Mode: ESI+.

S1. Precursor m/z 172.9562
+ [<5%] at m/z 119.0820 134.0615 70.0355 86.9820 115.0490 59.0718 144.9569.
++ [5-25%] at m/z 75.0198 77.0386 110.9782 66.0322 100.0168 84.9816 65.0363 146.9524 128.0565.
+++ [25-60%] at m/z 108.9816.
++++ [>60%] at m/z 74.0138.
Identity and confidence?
Best ion formula, uncertain: C7H3Cl2O+. Possibly formed in the source. It comes off at 89 s.

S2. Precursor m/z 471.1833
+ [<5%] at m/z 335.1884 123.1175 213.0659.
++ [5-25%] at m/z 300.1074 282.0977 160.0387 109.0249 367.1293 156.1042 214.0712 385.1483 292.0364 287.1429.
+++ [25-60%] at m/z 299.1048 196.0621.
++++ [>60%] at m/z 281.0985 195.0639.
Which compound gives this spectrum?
[M+Na]+ of C20H32O11, probably CC(O)CC(=O)OC(C)CC(=O)OC(C)CC(=O)OC(C)CC(=O)OC(C)CC(=O)O. Likely class: Carboxylic acids and derivatives. A better scan would help confirm this. It comes off at 101 s.
Fragment ions: 109.0249 = C4H6NaO2+; 287.1429 = C12H24NaO6+
Possible structures for C20H32O11 [M+Na]+ (probability): CC(O)CC(=O)OC(C)CC(=O)OC(C)CC(=O)OC(C)CC(=O)OC(C)CC(=O)O, p=73%; not listed, p=27%

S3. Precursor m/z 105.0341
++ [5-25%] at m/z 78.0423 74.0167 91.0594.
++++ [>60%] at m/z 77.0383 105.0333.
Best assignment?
Best ion formula, uncertain: C7H5O+. A better scan would help confirm this. It comes off at 96 s.
Fragment ions: 77.0383 = C6H5+; 105.0333 = C7H5O+ precursor
Possible structures for C7H4O [M+H]+ (probability): bicyclo[4.1.0]hepta-1,3,5-trien-7-one, O=c1c2ccccc12, p=11%; C#CC=CC#CC=O (in silico), p=4%; not listed, p=85%

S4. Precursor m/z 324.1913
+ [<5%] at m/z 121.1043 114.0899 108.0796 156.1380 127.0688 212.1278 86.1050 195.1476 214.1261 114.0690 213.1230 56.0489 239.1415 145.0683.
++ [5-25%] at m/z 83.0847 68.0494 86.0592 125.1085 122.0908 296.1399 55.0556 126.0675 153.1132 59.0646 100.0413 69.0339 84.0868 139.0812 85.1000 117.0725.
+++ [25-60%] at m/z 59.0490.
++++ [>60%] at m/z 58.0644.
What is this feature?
Small ions: 125.1085 C7H13N2+, 86.0592 C4H8NO+, 85.1000 C6H13+, 83.0847 C6H11+, 68.0494 C4H6N+, 59.0490 C3H7O+, 58.0644 C3H8N+, 55.0556 C4H7+. Ranked ion formulas (unconfirmed): C16H26N3O4+ 0.27. It comes off at 95 s.

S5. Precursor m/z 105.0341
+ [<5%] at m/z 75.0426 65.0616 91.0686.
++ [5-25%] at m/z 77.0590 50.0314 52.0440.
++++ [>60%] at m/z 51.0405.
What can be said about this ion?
Best ion formula, uncertain: C7H5O+. A better scan would help confirm this. Much of the strong signal is not assigned to this ion. It comes off at 100 s.

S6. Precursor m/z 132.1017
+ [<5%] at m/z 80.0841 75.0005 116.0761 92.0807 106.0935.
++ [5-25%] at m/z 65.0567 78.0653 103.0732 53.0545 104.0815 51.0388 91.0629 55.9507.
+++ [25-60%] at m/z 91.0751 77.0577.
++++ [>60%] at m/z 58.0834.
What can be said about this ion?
Best ion formula, uncertain: C6H14NO2+. A better scan would help confirm this. Much of the strong signal is not assigned to this ion. It comes off at 98 s.

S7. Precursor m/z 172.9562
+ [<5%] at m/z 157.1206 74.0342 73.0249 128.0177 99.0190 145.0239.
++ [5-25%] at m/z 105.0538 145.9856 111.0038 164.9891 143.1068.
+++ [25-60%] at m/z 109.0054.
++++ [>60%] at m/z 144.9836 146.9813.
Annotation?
Likely inorganic or metal-containing ion. It comes off at 98 s.

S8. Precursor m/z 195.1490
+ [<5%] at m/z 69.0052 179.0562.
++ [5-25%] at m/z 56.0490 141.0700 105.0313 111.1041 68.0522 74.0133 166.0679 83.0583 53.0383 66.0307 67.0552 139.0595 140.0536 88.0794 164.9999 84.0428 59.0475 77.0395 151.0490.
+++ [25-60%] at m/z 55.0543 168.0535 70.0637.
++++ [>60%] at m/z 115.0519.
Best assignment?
Composition C11H19N2O+; not identified further. A better scan would help confirm this. Much of the strong signal is not assigned to this ion. It comes off at 97 s.

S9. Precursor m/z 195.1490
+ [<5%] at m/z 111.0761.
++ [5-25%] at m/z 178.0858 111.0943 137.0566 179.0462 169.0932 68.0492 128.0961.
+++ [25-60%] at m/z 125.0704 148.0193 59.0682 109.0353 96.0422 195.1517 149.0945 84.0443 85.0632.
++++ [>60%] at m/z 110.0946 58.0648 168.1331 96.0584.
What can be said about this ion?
Best ion formula, uncertain: C11H19N2O+. It comes off at 96 s.

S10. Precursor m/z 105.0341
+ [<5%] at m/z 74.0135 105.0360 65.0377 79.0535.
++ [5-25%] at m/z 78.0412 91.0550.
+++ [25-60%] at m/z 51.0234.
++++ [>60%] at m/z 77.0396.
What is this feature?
Best ion formula, uncertain: C7H5O+. A better scan would help confirm this. It comes off at 101 s.
Fragment ions: 51.0234 = C4H3+; 77.0396 = C6H5+
Possible structures for C7H4O [M+H]+ (probability): bicyclo[4.1.0]hepta-1,3,5-trien-7-one, O=c1c2ccccc12, p=11%; C#CC=CC#CC=O (in silico), p=4%; not listed, p=85%

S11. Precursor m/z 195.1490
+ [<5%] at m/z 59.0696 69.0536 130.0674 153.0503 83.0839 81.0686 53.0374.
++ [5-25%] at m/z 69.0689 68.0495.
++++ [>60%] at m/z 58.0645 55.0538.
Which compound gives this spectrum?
Best ion formula, uncertain: C11H19N2O+. It comes off at 92 s.
Fragment ions: 55.0538 = C4H7+; 58.0645 = C3H8N+; 68.0495 = C4H6N+; 69.0689 = C5H9+

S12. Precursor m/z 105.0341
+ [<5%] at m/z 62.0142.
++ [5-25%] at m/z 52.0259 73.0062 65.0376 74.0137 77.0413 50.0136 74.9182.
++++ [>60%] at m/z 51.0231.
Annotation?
Best ion formula, uncertain: C7H5O+. It comes off at 96 s.
Fragment ions: 51.0231 = C4H3+
Possible structures for C7H4O [M+H]+ (probability): bicyclo[4.1.0]hepta-1,3,5-trien-7-one, O=c1c2ccccc12, p=15%; C#CC=CC#CC=O (in silico), p=6%; bicyclo[2.2.0]hexa-1(4),2,5-triene-2-carbaldehyde, O=Cc1cc2ccc1=2, p=3%; not listed, p=76%

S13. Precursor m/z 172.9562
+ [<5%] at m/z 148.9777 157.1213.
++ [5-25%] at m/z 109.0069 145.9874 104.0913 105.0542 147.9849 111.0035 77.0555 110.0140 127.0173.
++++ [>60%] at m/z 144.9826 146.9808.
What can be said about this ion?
Likely inorganic or metal-containing ion. It comes off at 98 s.

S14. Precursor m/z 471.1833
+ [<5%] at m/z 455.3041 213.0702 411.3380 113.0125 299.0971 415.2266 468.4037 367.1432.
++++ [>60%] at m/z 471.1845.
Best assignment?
Composition C20H32NaO11+; not identified further. A better scan would help confirm this. It comes off at 103 s.

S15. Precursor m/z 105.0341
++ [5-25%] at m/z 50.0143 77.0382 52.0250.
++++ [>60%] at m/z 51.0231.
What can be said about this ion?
Best ion formula, uncertain: C7H5O+. It comes off at 95 s.
Fragment ions: 51.0231 = C4H3+; 77.0382 = C6H5+
Possible structures for C7H4O [M+H]+ (probability): bicyclo[4.1.0]hepta-1,3,5-trien-7-one, O=c1c2ccccc12, p=15%; C#CC=CC#CC=O (in silico), p=6%; bicyclo[2.2.0]hexa-1(4),2,5-triene-2-carbaldehyde, O=Cc1cc2ccc1=2, p=3%; not listed, p=76%

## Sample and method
Organism: Antarctic bacteria
Instrument: Agilent QTOF
Study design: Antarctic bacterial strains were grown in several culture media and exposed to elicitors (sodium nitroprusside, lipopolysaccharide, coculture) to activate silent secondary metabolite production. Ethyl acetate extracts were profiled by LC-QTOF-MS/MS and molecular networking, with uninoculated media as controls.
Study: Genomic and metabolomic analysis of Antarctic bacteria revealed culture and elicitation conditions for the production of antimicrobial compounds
Tags: Metabolome, Antarctic, Bacteria
Accession: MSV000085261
